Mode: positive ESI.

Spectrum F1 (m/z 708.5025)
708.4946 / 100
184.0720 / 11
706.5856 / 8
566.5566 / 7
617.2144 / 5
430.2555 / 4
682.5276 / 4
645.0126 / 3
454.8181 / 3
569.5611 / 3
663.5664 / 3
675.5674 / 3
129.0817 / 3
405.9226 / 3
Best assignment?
Best ion formula, uncertain: C40H71NO7P+. This scan alone may not settle the call. Observed at 388 s.

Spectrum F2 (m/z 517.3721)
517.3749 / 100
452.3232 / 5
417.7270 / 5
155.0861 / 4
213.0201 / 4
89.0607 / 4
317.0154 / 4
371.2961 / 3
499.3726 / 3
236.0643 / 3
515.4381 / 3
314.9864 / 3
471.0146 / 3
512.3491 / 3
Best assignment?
Composition C26H54NaO8+; not identified further. Another ion of the same compound would help confirm this. Observed at 389 s.

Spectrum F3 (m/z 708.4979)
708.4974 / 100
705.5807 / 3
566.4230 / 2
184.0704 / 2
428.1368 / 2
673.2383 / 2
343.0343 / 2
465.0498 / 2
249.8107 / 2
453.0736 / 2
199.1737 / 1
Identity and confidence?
Best ion formula, uncertain: C40H71NO7P+. Observed at 392 s.

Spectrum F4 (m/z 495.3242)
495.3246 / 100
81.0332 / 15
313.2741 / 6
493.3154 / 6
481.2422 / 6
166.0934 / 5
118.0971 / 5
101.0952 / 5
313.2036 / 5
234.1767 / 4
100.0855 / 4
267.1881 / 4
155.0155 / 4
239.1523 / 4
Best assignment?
Small ions: 118.0971 C4H12N3O+. No formula scored well. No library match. Observed at 392 s.

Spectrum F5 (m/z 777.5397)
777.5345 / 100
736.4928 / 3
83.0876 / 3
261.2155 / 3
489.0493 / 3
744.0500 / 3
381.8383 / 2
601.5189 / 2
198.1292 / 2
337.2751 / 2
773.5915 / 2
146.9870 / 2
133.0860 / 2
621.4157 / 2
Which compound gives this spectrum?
Best ion formula, uncertain: C40H78N2O10P+. This scan alone may not settle the call. Observed at 394 s.

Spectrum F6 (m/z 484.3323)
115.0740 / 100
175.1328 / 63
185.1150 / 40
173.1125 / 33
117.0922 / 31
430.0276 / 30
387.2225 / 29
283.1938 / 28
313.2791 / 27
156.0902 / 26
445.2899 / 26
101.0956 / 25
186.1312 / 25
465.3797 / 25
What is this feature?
Small ions: 117.0922 C6H13O2+. No formula scored well. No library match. Observed at 395 s.

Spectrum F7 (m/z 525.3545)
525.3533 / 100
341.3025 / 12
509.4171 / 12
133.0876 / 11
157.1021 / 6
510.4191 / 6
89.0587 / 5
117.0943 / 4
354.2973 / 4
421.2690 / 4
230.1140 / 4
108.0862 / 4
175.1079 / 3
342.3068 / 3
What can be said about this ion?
Small ions: 157.1021 C12H13+, 89.0587 C4H9O2+. No formula scored well. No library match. Observed at 395 s.

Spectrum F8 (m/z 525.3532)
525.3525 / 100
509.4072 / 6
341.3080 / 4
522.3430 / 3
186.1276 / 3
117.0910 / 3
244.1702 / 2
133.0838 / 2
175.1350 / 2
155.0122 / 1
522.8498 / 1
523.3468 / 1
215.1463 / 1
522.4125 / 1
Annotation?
No formula scored well. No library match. Observed at 396 s.

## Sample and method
MS platform: impact
Method: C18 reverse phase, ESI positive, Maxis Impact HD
Run type: blank
Title: Malawi Legume Study
